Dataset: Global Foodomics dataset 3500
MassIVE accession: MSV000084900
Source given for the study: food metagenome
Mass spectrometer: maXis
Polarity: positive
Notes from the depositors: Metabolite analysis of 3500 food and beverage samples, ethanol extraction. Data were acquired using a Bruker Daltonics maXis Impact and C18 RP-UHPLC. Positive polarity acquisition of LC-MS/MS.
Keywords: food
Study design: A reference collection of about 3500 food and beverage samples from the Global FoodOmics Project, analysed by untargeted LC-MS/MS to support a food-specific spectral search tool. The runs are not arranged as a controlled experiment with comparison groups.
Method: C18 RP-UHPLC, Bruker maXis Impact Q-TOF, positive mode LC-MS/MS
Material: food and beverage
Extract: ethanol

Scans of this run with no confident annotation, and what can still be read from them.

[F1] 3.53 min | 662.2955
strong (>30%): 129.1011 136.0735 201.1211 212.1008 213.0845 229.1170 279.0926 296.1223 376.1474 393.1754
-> Not annotated.

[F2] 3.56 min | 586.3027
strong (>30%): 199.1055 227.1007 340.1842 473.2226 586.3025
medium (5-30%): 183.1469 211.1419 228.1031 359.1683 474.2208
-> No confident match or formula.

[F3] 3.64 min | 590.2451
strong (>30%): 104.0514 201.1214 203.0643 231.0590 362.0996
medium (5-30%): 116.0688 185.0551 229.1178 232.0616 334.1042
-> Fragments with one fitting formula: 116.0688 C5H10NO2+.

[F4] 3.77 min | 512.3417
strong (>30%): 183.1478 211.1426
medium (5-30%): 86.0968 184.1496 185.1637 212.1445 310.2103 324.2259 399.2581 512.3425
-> Fragments with one fitting formula: 86.0968 C5H12N+.

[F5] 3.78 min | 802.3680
strong (>30%): 558.2480 655.3009 802.3680 [C34H60NO20+ (precursor)]
medium (5-30%): 120.0807 [C8H10N+] 217.1332 245.1266 310.1366 457.2044 [C22H33O10+] 556.2756 656.3096 [C28H50NO16+]
-> Best ion formula, uncertain: C34H60NO20+. Another ion of the same compound would help confirm this. Estimated probability 0.72.

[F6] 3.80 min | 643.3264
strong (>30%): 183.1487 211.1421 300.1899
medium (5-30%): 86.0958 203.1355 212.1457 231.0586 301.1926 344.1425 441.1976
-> Fragments with one fitting formula: 86.0958 C5H12N+.

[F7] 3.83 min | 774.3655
strong (>30%): 187.1064 344.1437 [C26H18N+] 475.1826
medium (5-30%): 345.1458 362.1000 [C21H16NO5+] 399.1863 [C16H31O11+] 447.1892 476.1868 560.2726 [C26H42NO12+] 588.2668 [C27H42NO13+]
-> Best ion formula, uncertain: C40H56NO14+. Another ion of the same compound would help confirm this. Estimated probability 0.55.

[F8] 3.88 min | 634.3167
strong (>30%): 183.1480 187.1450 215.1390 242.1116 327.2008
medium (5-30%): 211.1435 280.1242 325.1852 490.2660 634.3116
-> Unknown.

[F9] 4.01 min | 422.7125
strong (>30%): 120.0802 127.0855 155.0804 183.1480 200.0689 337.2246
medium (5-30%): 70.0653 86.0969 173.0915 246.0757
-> Fragments with one fitting formula: 86.0969 C5H12N+, 70.0653 C4H8N+.

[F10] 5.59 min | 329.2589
strong (>30%): 121.0641 [C8H9O+] 209.2015 [C13H25N2+] 329.2588 [C21H33N2O+ (precursor)]
medium (5-30%): 93.0702 [C7H9+] 210.2026
weak (<5%): 103.0529
-> Likely formula C21H32N2O ([M+H]+, ion C21H33N2O+). Estimated probability 0.87.

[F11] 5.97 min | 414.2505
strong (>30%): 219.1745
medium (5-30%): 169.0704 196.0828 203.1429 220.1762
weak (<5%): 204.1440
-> No confident match or formula.

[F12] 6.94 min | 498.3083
strong (>30%): 325.2733 [C20H37O3+]
medium (5-30%): 98.9818 111.1167 [C8H15+] 155.0100 184.0730 185.0731 195.0764 217.0521 326.2773 437.2040
-> Best ion formula, uncertain: C26H44NO8+. Another ion of the same compound would help confirm this. Estimated probability 0.58.

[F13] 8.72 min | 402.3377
strong (>30%): 121.0650 [C8H9O+]
medium (5-30%): 103.0536 [C8H7+] 122.0682 138.0910 [C8H12NO+] 402.3363 [C26H44NO2+ (precursor)]
weak (<5%): 93.0715 184.0722
-> A weak lead: FA 18:1 amide of tyramine, C26H43NO2, [M+H]+. Estimated probability 0.57.

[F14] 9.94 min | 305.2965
strong (>30%): 305.2965 [C20H37N2+ (precursor)]
medium (5-30%): 122.0826 123.0916 [C7H11N2+] 136.1003 290.2722
weak (<5%): 135.0902 [C8H11N2+] 149.1069 [C9H13N2+]
-> Best ion formula, uncertain: C20H37N2+. Estimated probability 0.64.

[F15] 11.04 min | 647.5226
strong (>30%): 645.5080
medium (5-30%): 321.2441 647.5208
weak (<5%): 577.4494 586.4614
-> Best ion formula, uncertain: C38H72NaO6+.
